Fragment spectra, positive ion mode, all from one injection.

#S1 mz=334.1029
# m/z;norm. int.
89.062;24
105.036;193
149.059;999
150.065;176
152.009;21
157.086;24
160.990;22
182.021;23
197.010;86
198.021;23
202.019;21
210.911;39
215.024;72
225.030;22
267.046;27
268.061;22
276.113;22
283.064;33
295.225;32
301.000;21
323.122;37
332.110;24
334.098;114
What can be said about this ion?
Candidate ion formulas, none certain: C15H16N3O6+ (45% of fragment height). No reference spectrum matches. RT 203 s.

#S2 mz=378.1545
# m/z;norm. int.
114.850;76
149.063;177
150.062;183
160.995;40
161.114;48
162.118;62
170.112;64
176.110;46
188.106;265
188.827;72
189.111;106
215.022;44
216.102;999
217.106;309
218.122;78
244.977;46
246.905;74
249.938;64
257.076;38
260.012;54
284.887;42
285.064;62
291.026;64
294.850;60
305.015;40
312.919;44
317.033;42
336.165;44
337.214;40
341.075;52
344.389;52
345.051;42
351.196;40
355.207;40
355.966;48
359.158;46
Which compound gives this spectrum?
Ion formula probably C19H24NO7+. RT 211 s.
Peak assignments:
188.106 = C12H14NO+
216.102 = C13H14NO2+

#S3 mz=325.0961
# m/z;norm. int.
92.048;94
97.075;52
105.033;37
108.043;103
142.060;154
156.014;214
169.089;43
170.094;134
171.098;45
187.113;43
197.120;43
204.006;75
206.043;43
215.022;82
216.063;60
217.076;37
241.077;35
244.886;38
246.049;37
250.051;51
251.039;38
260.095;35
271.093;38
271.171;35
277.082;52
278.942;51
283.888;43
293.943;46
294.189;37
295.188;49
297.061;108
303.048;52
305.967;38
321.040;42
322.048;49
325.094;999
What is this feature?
Ion formula probably C13H17N4O4S+. RT 220 s.

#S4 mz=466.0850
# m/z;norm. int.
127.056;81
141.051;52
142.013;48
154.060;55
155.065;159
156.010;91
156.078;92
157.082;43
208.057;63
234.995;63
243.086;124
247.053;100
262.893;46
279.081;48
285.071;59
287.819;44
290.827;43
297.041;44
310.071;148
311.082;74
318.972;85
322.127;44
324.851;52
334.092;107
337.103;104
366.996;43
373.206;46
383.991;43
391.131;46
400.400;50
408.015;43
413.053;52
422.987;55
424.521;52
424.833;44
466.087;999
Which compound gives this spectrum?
Ion formula probably C18H20N5O6S2+. RT 230 s.
Peak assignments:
141.051 = C2H9N2O5+
142.013 = C5H4NO4+
154.060 = C6H8N3O2+
155.065 = C3H11N2O5+
156.010 = C4H4N4OS+•
285.071 = C12H17N2O2S2+
466.087 = C18H20N5O6S2+ precursor
Possible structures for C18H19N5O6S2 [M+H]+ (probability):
COc1cc(NS(=O)(=O)c2ccc(NS(=O)(=O)c3ccc(N)cc3)cc2)nc(OC)n1, p=22%
COc1ncnc(NS(=O)(=O)c2ccc(NS(=O)(=O)c3ccc(N)cc3)cc2)c1OC, p=13%
not listed, p=65%

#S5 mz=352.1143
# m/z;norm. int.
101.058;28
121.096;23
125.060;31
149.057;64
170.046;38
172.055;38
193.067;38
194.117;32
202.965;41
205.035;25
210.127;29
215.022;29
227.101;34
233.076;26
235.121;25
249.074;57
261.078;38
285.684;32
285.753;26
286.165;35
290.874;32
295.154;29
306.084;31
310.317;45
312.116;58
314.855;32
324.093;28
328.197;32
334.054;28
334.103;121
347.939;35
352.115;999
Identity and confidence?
Losses from the precursor: H2O to 334.103. Fragments with one fitting formula: 121.096 C4H13N2O2+. No formula scored well. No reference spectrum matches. RT 232 s.

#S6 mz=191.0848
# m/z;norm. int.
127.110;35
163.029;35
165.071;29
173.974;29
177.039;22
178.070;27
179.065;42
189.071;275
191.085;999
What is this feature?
The ion is C15H11+. May be an in-source fragment. RT 234 s.

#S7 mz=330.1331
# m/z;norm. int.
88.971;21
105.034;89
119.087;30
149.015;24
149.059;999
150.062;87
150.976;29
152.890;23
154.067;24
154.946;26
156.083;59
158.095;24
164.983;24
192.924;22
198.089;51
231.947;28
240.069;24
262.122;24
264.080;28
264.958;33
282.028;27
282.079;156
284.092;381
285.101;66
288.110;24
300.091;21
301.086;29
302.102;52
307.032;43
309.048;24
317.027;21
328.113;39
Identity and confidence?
C18H20NO5+; most likely C18H19NO5 as [M+H]+. No structure assigned. RT 238 s.
Peak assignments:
105.034 = C7H5O+
149.059 = C9H9O2+
284.092 = C16H14NO4+
302.102 = C16H16NO5+

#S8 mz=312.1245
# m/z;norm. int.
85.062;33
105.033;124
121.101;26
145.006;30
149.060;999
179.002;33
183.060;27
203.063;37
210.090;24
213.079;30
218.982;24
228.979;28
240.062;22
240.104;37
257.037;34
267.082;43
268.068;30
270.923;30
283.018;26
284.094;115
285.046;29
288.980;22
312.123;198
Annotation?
Ion formula probably C18H18NO4+. Another ion of the same compound would help confirm this. RT 238 s.
Peak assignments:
105.033 = C7H5O+
149.060 = C9H9O2+
312.123 = C18H18NO4+ precursor

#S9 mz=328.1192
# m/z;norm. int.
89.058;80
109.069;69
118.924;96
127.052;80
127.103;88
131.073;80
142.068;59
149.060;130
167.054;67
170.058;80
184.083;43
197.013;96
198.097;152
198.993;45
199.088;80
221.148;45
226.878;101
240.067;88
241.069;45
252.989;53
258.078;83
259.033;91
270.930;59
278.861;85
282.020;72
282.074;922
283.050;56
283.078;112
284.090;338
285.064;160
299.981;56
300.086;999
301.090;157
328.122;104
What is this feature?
Candidate ion formulas, none certain: C18H18NO5+ (49% of fragment height). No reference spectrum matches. RT 239 s.

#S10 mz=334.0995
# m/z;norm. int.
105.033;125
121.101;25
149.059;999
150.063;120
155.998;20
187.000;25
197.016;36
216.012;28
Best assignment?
No formula scored well. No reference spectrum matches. RT 258 s.

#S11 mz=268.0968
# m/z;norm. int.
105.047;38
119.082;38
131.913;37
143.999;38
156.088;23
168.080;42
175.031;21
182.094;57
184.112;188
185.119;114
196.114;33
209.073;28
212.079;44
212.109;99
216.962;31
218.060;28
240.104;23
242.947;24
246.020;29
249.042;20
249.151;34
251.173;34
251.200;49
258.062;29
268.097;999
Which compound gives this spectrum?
Ion formula probably C16H14NO3+. RT 268 s.

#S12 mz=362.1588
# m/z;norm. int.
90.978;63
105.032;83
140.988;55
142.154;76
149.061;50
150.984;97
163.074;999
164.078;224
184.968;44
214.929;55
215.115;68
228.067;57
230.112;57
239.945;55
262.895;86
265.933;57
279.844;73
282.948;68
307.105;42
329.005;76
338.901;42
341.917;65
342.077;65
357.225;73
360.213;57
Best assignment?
Ion formula probably C19H24NO6+. RT 287 s.
Peak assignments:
105.032 = C7H5O+
163.074 = C10H11O2+
228.067 = C13H10NO3+

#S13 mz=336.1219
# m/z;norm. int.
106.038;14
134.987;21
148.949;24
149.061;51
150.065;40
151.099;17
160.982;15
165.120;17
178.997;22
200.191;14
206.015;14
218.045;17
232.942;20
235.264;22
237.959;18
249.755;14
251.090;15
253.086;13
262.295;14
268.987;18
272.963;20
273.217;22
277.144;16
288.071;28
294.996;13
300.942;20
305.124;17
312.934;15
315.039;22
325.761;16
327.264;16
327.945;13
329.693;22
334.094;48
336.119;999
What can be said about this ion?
The ion is C18H19NNaO4+. Another ion of the same compound would help confirm this. RT 289 s.

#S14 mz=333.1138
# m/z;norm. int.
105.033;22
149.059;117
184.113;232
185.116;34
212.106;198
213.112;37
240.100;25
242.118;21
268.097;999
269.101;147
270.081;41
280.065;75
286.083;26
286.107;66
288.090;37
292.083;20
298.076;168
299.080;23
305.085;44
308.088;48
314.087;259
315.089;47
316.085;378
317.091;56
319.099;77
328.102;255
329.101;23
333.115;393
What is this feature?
Reads as metal adduct ion. RT 293 s.

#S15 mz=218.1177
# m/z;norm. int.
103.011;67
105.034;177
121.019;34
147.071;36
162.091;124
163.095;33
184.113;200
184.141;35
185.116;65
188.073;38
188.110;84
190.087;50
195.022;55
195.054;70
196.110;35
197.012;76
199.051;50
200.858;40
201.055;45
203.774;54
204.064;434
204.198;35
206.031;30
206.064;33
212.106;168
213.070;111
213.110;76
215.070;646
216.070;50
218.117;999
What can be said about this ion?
C13H16NO2+; most likely C13H15NO2 as [M+H]+. No structure assigned. RT 294 s.

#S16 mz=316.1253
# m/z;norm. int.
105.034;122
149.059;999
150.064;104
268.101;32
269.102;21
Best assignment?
No formula scored well. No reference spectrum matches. RT 326 s.

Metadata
MS platform: maXis
Run type: pooled QC
Project: Danone fermentation study
MassIVE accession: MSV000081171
